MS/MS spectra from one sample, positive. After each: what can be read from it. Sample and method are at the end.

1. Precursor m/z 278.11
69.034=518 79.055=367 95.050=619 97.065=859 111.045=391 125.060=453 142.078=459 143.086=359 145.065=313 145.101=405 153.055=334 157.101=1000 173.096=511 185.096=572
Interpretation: Ion formula probably C15H17O5+. What was isolated is the M+1 isotope of that ion. Estimated probability 0.86. tR 435 s.

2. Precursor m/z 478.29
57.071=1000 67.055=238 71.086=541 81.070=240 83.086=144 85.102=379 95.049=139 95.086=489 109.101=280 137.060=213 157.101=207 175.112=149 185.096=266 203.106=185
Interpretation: By mass alone: 157.101 C12H13+, 109.101 C8H13+, 95.086 C7H11+, 95.049 C6H7O+, 85.102 C6H13+, 83.086 C6H11+, 81.070 C6H9+, 71.086 C5H11+, 67.055 C5H7+. No formula scored well. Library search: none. tR 436 s.

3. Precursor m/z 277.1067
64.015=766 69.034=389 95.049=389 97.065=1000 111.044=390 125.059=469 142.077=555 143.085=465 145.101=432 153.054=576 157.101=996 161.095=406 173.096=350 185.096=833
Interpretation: By mass alone: 111.044 C6H7O2+, 97.065 C6H9O+, 95.049 C6H7O+, 69.034 C4H5O+. No formula scored well. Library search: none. tR 436 s.

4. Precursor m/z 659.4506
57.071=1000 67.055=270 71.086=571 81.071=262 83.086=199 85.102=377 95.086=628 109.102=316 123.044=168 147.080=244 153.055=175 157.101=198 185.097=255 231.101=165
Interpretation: By mass alone: 153.055 C8H9O3+, 147.080 C10H11O+, 123.044 C7H7O2+, 109.102 C8H13+, 95.086 C7H11+, 85.102 C6H13+, 83.086 C6H11+, 81.071 C6H9+. No formula scored well. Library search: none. tR 437 s.

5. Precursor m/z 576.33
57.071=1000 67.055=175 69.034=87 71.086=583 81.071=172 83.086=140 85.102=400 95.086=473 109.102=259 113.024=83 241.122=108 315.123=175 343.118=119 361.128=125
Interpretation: By mass alone: 113.024 C5H5O3+, 109.102 C8H13+, 95.086 C7H11+, 85.102 C6H13+, 83.086 C6H11+, 81.071 C6H9+. No formula scored well. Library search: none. tR 437 s.

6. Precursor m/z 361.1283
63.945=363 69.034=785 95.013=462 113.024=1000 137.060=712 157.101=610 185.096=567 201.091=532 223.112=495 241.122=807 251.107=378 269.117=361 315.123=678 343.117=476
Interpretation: By mass alone: 157.101 C12H13+, 137.060 C8H9O2+, 113.024 C5H5O3+, 95.013 C5H3O2+. No formula scored well. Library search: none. tR 437 s.

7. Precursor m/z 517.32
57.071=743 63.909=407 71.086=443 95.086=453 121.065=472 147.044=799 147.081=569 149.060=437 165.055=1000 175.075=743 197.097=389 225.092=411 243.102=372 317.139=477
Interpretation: By mass alone: 147.081 C10H11O+, 121.065 C8H9O+, 95.086 C7H11+. No formula scored well. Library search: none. tR 437 s.

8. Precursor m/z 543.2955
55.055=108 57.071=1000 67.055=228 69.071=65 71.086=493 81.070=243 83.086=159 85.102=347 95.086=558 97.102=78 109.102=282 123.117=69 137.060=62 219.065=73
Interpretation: By mass alone: 123.117 C9H15+, 109.102 C8H13+, 97.102 C7H13+, 95.086 C7H11+, 85.102 C6H13+, 83.086 C6H11+, 81.070 C6H9+, 71.086 C5H11+, 69.071 C5H9+. No formula scored well. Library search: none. tR 437 s.

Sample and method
Source: Euphorbiaceae
Mass spectrometer: Q-Exactive Plus
Preparation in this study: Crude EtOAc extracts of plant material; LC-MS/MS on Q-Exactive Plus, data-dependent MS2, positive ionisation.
Material: plant crude extract
Setting: New Caledonia
Extract: ethyl acetate
Method: Q-Exactive Plus, ddMS2, positive mode
Project: New Caledonian Euphorbiaceae part2
